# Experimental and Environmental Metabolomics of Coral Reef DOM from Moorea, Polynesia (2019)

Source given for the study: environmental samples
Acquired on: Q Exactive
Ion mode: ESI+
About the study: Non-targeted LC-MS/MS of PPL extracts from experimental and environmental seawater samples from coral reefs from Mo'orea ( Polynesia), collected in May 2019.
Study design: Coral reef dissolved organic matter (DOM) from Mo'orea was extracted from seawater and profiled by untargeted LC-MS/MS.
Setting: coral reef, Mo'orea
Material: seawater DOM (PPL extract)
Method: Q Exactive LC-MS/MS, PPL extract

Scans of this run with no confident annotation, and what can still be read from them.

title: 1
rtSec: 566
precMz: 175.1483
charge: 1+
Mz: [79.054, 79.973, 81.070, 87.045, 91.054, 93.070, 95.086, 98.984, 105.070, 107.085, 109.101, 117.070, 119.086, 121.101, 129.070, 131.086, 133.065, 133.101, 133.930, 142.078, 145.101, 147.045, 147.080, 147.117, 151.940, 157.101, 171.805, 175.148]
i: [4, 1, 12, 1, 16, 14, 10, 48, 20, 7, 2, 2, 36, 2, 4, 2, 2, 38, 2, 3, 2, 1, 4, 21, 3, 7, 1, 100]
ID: The ion is C13H19+. Confidence 0.98.
Structure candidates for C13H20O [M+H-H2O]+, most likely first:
Ionone, CC(=O)C=CC1C(C)=CCCC1(C)C (0.10)
2,4,7-Tridecatrienal, CCCCCC=CCC=CC=CC=O (0.06)
CCC=CC=CC=CC=CC(O)CC (in silico) (0.04)
6-prop-1-en-2-yl-2,3,4,4a,5,6,7,8-octahydronaphthalen-2-ol, C=C(C)C1CCC2=CC(O)CCC2C1 (0.04)
C=CC=CCC(O)C=CC=CCCC (in silico) (0.03)
not listed (0.73)
Fragment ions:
175.148: C13H19+ (precursor)
147.117: C11H15+
133.101: C10H13+
131.086: C10H11+
119.086: C9H11+
107.085: C8H11+
105.070: C8H9+
95.086: C7H11+
93.070: C7H9+
91.054: C7H7+
81.070: C6H9+
79.054: C6H7+

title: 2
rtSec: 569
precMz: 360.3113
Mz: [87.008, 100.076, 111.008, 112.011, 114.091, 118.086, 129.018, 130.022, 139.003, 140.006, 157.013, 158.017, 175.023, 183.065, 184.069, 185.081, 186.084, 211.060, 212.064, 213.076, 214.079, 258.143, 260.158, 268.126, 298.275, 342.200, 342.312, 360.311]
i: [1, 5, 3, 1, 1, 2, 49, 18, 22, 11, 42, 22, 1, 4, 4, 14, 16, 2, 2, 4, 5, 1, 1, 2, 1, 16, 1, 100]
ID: Best ion formula, uncertain: C20H42NO4+.

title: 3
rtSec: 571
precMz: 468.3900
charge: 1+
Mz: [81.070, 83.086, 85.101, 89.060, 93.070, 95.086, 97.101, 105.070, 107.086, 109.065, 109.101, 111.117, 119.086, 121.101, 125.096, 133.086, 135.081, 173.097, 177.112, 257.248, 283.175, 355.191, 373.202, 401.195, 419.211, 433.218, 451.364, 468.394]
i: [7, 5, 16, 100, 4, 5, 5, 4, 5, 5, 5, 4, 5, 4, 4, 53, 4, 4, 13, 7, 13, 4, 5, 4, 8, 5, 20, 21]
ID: Tentatively Hexaethylene glycol monododecyl ether, CCCCCCCCCCCCOCCOCCOCCOCCOCCOCCO or a related isomer (C24H50O7, [M+NH4]+). A better scan would help confirm this. Confidence 0.51.
Structure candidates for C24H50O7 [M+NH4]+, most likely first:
Hexaethylene glycol monododecyl ether, CCCCCCCCCCCCOCCOCCOCCOCCOCCOCCO (0.51)
not listed (0.49)
Fragment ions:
468.394: C24H54NO7+ (precursor)
451.364: C24H51O7+
283.175: C12H27O7+
257.248: C16H33O2+
135.081: C9H11O+
125.096: C8H13O+
119.086: C9H11+
111.117: C8H15+
109.101: C8H13+
109.065: C7H9O+
107.086: C8H11+
105.070: C8H9+
97.101: C7H13+
95.086: C7H11+
93.070: C7H9+
85.101: C6H13+
83.086: C6H11+
81.070: C6H9+

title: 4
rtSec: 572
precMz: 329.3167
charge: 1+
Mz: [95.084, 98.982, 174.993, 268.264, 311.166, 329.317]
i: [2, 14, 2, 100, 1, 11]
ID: Tentatively N,N-dimethyl-3-(tetradecanoylamino)propan-1-amine oxide, CCCCCCCCCCCCCC(=O)NCCC[N+](C)(C)[O-] or a related isomer (C19H40N2O2, [M+H]+). Class: Fatty Acyls. Confidence 0.57.
Structure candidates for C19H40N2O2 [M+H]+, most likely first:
N,N-dimethyl-3-(tetradecanoylamino)propan-1-amine oxide, CCCCCCCCCCCCCC(=O)NCCC[N+](C)(C)[O-] (0.57)
not listed (0.43)
Fragment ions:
329.317: C19H41N2O2+ (precursor)
268.264: C17H34NO+

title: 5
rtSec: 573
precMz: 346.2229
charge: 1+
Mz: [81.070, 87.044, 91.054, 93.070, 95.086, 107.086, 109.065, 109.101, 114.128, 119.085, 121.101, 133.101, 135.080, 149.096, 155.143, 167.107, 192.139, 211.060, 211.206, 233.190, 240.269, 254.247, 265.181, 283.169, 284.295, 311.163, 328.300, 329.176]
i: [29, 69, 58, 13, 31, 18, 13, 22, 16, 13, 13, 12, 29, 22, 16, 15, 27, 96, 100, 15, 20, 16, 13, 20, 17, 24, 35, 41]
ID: Best ion formula, uncertain: C17H32NO6+. A better scan would help confirm this. Confidence 0.86.
Fragment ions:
233.190: C16H25O+
211.206: C14H27O+
167.107: C10H15O2+
155.143: C10H19O+
149.096: C10H13O+
135.080: C9H11O+
133.101: C10H13+
121.101: C9H13+
119.085: C9H11+
109.101: C8H13+
109.065: C7H9O+
107.086: C8H11+
95.086: C7H11+
93.070: C7H9+
91.054: C7H7+
87.044: C4H7O2+
81.070: C6H9+

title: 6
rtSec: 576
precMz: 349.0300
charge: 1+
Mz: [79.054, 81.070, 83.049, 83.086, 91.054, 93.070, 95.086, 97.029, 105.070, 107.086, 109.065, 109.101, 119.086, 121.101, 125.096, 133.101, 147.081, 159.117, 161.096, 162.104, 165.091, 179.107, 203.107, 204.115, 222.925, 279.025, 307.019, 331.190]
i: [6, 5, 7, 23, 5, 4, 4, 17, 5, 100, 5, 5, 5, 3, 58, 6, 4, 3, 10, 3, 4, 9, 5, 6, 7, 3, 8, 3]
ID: Fragments with one fitting formula: 133.101 C10H13+, 125.096 C8H13O+, 119.086 C9H11+, 107.086 C8H11+, 105.070 C8H9+, 97.029 C5H5O2+, 91.054 C7H7+, 83.086 C6H11+, 83.049 C5H7O+, 81.070 C6H9+, 79.054 C6H7+. Tentative formulas, best first: C14H14BrN4O2+ (score 0.34, explains 88%). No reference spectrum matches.

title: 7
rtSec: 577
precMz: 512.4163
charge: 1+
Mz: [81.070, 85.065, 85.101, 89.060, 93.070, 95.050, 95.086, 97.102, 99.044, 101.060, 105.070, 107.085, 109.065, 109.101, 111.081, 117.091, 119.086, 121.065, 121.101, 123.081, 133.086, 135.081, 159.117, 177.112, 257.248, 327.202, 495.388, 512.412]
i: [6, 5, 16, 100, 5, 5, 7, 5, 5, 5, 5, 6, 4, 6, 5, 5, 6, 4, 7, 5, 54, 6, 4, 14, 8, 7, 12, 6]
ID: Tentatively Dodecylheptaglycol, CCCCCCCCCCCCOCCOCCOCCOCCOCCOCCOCCO or a related isomer (C26H54O8, [M+NH4]+). Class: Organooxygen compounds. Confidence 0.65.
Structure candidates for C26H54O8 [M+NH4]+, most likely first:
Dodecylheptaglycol, CCCCCCCCCCCCOCCOCCOCCOCCOCCOCCOCCO (0.65)
not listed (0.35)
Fragment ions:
512.412: C26H58NO8+ (precursor)
327.202: C14H31O8+
257.248: C16H33O2+
177.112: C8H17O4+
159.117: C12H15+
135.081: C9H11O+
133.086: C6H13O3+
123.081: C8H11O+
121.101: C9H13+
121.065: C8H9O+
119.086: C9H11+
117.091: C6H13O2+
111.081: C7H11O+
109.101: C8H13+
109.065: C7H9O+
107.085: C8H11+
105.070: C8H9+
101.060: C5H9O2+
99.044: C5H7O2+
97.102: C7H13+
95.086: C7H11+
95.050: C6H7O+
93.070: C7H9+
89.060: C4H9O2+
85.101: C6H13+
85.065: C5H9O+
81.070: C6H9+

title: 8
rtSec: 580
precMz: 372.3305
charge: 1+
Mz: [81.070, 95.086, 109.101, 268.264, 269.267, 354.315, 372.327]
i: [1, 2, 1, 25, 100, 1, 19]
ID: The ion is C21H43N2O3+. The selected precursor is its M+1 isotope peak.

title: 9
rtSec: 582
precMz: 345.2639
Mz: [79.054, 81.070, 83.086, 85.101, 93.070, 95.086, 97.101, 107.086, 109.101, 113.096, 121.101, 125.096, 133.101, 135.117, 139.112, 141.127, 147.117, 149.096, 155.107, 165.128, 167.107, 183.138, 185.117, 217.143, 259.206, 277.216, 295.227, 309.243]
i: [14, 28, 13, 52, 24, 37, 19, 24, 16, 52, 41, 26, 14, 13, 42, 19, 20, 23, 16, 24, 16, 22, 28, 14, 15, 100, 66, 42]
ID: A weak lead: FA 18:1;O3 methyl ester, C19H36O5, [M+H]+. Confidence 0.54.
Fragment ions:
309.243: C19H33O3+
295.227: C18H31O3+
277.216: C18H29O2+
259.206: C18H27O+
217.143: C11H21O4+
185.117: C10H17O3+
183.138: C11H19O2+
167.107: C10H15O2+
165.128: C11H17O+
155.107: C9H15O2+
149.096: C10H13O+
147.117: C11H15+
141.127: C9H17O+
139.112: C9H15O+
135.117: C10H15+
133.101: C10H13+
125.096: C8H13O+
121.101: C9H13+
113.096: C7H13O+
109.101: C8H13+
107.086: C8H11+
97.101: C7H13+
95.086: C7H11+
93.070: C7H9+
85.101: C6H13+
83.086: C6H11+
81.070: C6H9+
79.054: C6H7+

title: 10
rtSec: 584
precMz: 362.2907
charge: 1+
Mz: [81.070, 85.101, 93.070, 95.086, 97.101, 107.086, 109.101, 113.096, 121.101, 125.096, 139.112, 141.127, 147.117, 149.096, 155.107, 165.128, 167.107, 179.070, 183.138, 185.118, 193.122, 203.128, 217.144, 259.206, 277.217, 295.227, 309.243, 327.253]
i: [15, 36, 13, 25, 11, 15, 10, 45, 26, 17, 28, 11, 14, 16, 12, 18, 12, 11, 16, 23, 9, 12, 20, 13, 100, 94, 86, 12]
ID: A weak lead: FA 18:1;O3 methyl ester, C19H36O5, [M+NH4]+. Confidence 0.56.
Fragment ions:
327.253: C19H35O4+
309.243: C19H33O3+
295.227: C18H31O3+
277.217: C18H29O2+
259.206: C18H27O+
217.144: C11H21O4+
203.128: C10H19O4+
193.122: C12H17O2+
185.118: C10H17O3+
183.138: C11H19O2+
167.107: C10H15O2+
165.128: C11H17O+
155.107: C9H15O2+
149.096: C10H13O+
147.117: C11H15+
141.127: C9H17O+
139.112: C9H15O+
125.096: C8H13O+
121.101: C9H13+
113.096: C7H13O+
109.101: C8H13+
107.086: C8H11+
97.101: C7H13+
95.086: C7H11+
93.070: C7H9+
85.101: C6H13+
81.070: C6H9+

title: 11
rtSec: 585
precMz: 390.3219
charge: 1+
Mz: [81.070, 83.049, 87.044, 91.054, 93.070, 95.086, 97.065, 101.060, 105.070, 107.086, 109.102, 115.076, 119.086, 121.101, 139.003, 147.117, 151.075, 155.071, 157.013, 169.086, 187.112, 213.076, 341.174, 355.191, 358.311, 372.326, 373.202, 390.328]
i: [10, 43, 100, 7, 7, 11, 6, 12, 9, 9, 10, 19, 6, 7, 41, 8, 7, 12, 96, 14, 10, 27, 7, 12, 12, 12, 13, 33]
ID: Best ion formula, uncertain: C21H44NO5+. A better scan would help confirm this.

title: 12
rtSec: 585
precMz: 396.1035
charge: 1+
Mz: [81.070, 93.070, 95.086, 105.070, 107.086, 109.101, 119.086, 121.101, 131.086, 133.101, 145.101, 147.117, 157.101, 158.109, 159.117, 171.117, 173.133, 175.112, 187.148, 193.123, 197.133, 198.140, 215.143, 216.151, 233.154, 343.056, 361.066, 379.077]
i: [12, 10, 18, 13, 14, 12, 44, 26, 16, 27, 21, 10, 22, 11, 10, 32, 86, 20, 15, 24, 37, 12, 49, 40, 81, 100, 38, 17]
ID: Precursor loses NH3 to 379.077, H2O + NH3 to 361.066. Fragments with one fitting formula: 173.133 C13H17+, 171.117 C13H15+, 159.117 C12H15+, 157.101 C12H13+, 147.117 C11H15+, 145.101 C11H13+, 133.101 C10H13+, 131.086 C10H11+, 121.101 C9H13+, 119.086 C9H11+, 109.101 C8H13+, 107.086 C8H11+, 105.070 C8H9+, 95.086 C7H11+, 93.070 C7H9+, 81.070 C6H9+. Tentative formulas, best first: C19H23ClNO4S+ (score 0.20, explains 100%). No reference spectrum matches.

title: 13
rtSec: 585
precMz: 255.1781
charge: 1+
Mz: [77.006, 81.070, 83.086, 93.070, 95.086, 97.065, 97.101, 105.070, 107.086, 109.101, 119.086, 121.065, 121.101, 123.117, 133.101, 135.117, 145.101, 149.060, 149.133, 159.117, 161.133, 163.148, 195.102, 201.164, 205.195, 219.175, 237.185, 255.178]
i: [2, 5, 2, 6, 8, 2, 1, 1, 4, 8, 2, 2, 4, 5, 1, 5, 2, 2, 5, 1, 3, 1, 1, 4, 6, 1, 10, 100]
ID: Best ion formula, uncertain: C15H27OS+. A better scan would help confirm this. Confidence 0.75.
Fragment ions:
255.178: C15H27OS+ (precursor)
219.175: C15H23O+
205.195: C15H25+
201.164: C15H21+
163.148: C12H19+
161.133: C12H17+
159.117: C12H15+
149.133: C11H17+
135.117: C10H15+
133.101: C10H13+
123.117: C9H15+
121.101: C9H13+
121.065: C8H9O+
119.086: C9H11+
109.101: C8H13+
107.086: C8H11+
105.070: C8H9+
97.101: C7H13+
97.065: C6H9O+
95.086: C7H11+
93.070: C7H9+
83.086: C6H11+
81.070: C6H9+
77.006: C2H5OS+

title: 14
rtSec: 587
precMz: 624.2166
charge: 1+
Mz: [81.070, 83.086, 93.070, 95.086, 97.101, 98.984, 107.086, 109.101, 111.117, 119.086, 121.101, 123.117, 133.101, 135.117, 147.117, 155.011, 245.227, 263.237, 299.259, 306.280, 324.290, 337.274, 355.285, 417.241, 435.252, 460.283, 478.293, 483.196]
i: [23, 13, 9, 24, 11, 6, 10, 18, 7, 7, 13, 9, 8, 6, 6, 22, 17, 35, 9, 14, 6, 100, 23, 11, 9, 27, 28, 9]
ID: Fragments with one fitting formula: 147.117 C11H15+, 135.117 C10H15+, 133.101 C10H13+, 123.117 C9H15+, 121.101 C9H13+, 119.086 C9H11+, 111.117 C8H15+, 109.101 C8H13+, 107.086 C8H11+, 97.101 C7H13+, 95.086 C7H11+, 93.070 C7H9+, 83.086 C6H11+, 81.070 C6H9+. No confident formula. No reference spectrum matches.

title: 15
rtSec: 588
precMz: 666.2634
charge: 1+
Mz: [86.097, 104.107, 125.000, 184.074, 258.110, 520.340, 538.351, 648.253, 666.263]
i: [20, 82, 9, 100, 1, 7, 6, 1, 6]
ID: Fragments with one fitting formula: 104.107 C5H14NO+, 86.097 C5H12N+. Often a marker: 104.107 (choline); isomers are possible. No confident formula. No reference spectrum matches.

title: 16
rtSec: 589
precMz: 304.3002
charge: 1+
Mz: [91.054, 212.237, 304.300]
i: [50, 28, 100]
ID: Benzododecinium, CCCCCCCCCCCC[N+](C)(C)Cc1ccccc1 or a close isomer (C21H38N, [M]+). Class: Benzene and substituted derivatives. Confidence 0.97.
Structure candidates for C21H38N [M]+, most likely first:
Benzododecinium, CCCCCCCCCCCC[N+](C)(C)Cc1ccccc1 (0.97)
not listed (0.03)
Fragment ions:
304.300: C21H38N+ (precursor)
212.237: C14H30N+
91.054: C7H7+

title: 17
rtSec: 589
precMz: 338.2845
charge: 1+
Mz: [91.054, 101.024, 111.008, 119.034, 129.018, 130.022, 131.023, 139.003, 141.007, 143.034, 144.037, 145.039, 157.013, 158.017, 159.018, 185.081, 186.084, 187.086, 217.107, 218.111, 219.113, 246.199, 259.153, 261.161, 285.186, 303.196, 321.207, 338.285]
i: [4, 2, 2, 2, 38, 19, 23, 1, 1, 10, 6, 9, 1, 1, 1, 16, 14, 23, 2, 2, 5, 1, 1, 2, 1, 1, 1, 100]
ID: Fragments with one fitting formula: 129.018 C5H5O4+, 101.024 C4H5O3+, 91.054 C7H7+. No confident formula. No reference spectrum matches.

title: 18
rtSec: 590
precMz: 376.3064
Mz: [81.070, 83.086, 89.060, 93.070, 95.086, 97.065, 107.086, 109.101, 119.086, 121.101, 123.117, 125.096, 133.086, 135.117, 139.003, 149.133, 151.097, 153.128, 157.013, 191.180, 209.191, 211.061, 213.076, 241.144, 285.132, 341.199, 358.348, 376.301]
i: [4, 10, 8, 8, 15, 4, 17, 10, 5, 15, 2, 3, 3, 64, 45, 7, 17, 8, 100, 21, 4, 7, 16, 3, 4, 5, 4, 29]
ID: Ion C20H42NO5+, likely [M+NH4]+ of C20H38O5; structure open.

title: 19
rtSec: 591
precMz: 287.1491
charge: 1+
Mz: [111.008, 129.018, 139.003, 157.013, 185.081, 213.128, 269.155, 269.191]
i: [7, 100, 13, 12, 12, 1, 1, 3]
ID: Ion C14H23O6+, likely [M+H]+ of C14H22O6; structure open. Confidence 0.86.
Fragment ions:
185.081: C9H13O4+
157.013: C6H5O5+
129.018: C5H5O4+
111.008: C5H3O3+
